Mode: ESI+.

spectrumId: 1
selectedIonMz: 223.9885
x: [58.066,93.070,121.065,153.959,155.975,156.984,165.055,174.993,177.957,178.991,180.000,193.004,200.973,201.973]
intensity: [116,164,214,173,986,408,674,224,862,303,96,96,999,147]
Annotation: Likely inorganic or metal-containing ion. This scan alone may not settle the call. (p = 0.78). RT = 6.9 min

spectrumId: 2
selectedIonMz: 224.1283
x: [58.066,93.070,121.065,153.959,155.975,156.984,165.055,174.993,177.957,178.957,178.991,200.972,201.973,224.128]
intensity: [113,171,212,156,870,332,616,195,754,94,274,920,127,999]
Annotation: Ion formula probably C12H18NO3+. Much of the strong signal is not assigned to this ion. RT = 6.9 min

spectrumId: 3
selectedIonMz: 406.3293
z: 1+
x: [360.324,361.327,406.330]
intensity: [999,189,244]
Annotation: Likely formula C23H45NO3 ([M+Na]+, ion C23H45NNaO3+). (p = 0.71). RT = 6.9 min.
Annotated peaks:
- m/z 406.330 C23H45NNaO3+ precursor
- m/z 360.324 C22H43NNaO+ loss of CH2O2
Chance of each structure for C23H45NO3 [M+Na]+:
- Serinolamide A, CCCCCCCCCCCCCC=CCCC(=O)N(C)C(CO)COC: 26%
- 11-(dodecanoylamino)undecanoic acid, CCCCCCCCCCCC(=O)NCCCCCCCCCCC(=O)O: 4%
- other: 70%

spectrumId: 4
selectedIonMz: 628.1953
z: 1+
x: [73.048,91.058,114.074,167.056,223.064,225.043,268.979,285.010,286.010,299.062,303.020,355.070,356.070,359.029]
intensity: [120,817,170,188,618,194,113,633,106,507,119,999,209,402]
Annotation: Likely siloxane background ion. (p = 0.95). RT = 7.0 min

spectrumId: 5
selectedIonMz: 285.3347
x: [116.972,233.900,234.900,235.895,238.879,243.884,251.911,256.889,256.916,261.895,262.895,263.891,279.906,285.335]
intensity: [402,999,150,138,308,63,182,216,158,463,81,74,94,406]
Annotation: Likely inorganic or metal-containing ion. (p = 0.80). RT = 6.9 min

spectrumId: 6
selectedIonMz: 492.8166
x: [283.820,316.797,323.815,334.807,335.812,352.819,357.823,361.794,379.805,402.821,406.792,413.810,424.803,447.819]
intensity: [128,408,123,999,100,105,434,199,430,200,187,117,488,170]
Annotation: Likely inorganic or metal-containing ion. (p = 0.80). RT = 6.9 min

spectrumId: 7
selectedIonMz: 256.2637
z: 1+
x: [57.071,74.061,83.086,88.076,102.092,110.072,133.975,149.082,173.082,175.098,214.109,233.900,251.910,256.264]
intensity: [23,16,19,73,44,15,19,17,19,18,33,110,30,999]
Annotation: Composition C16H34NO+; not identified further. RT = 7.0 min

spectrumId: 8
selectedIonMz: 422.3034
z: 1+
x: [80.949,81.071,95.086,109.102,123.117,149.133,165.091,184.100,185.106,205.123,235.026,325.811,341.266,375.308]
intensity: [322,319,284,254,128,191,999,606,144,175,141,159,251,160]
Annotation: Ion formula probably C23H45KNO3+. This ion alone may not settle the call. (p = 0.71). RT = 7.0 min.
Annotated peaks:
- m/z 165.091 C10H13O2+
- m/z 149.133 C11H17+
- m/z 123.117 C9H15+
- m/z 109.102 C8H13+
- m/z 95.086 C7H11+
- m/z 81.071 C6H9+

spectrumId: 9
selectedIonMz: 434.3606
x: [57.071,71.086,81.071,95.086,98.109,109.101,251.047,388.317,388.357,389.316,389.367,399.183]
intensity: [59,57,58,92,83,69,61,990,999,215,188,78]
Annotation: Precursor loses CH2O2 to 388.357. Fragments with one fitting formula: 109.101 C8H13+, 95.086 C7H11+, 81.071 C6H9+, 71.086 C5H11+. No formula scored well. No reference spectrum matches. RT = 6.9 min

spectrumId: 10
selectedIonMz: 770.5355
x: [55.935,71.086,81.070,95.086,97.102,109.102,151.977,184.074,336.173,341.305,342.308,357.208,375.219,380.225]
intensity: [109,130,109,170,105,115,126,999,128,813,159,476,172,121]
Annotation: Fragments with one fitting formula: 109.102 C8H13+, 97.102 C7H13+, 95.086 C7H11+, 81.070 C6H9+, 71.086 C5H11+. No formula scored well. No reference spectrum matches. RT = 6.9 min

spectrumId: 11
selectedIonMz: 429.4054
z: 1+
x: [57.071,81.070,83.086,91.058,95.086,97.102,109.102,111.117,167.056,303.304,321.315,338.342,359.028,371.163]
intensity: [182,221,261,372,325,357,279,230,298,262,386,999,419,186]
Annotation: Ion formula probably C25H53N2O3+. (p = 0.78). RT = 6.9 min.
Annotated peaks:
- m/z 338.342 C22H44NO+ loss of C3H9NO2
- m/z 321.315 C22H41O+
- m/z 111.117 C8H15+
- m/z 109.102 C8H13+
- m/z 97.102 C7H13+
- m/z 95.086 C7H11+
- m/z 83.086 C6H11+
- m/z 81.070 C6H9+
- m/z 57.071 C4H9+

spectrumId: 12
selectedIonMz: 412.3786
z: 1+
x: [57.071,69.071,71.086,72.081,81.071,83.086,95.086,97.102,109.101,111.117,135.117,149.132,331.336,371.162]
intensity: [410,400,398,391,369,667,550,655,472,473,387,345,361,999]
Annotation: Ion formula probably C25H50NO3+. This ion alone may not settle the call. (p = 0.76). RT = 6.9 min.
Annotated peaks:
- m/z 331.336 C24H43+ loss of CH7NO3
- m/z 149.132 C11H17+
- m/z 135.117 C10H15+
- m/z 111.117 C8H15+
- m/z 109.101 C8H13+
- m/z 97.102 C7H13+
- m/z 95.086 C7H11+
- m/z 83.086 C6H11+
- m/z 81.071 C6H9+
- m/z 72.081 C4H10N+
- m/z 71.086 C5H11+
- m/z 69.071 C5H9+
- m/z 57.071 C4H9+

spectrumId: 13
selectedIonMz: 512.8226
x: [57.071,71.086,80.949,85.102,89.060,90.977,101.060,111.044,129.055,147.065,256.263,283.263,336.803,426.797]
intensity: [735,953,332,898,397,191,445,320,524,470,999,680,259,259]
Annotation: Fragments with one fitting formula: 129.055 C6H9O3+, 111.044 C6H7O2+, 101.060 C5H9O2+, 89.060 C4H9O2+, 85.102 C6H13+, 71.086 C5H11+. No formula scored well. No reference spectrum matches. RT = 6.9 min

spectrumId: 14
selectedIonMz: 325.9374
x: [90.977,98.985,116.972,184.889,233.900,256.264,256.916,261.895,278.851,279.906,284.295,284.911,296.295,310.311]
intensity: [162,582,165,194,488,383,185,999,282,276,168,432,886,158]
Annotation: Likely inorganic or metal-containing ion. (p = 0.80). RT = 6.9 min

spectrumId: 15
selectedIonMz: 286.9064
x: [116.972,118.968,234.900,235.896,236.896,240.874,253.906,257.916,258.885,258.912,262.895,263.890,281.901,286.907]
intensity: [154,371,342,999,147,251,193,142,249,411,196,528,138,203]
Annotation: Likely inorganic or metal-containing ion. (p = 0.80). RT = 6.9 min

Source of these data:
Source: Mus musculus
Mass spectrometer: Q Exactive Plus
Strain: Neuro-2a
Treatment: imidacloprid
Material: cells
Study: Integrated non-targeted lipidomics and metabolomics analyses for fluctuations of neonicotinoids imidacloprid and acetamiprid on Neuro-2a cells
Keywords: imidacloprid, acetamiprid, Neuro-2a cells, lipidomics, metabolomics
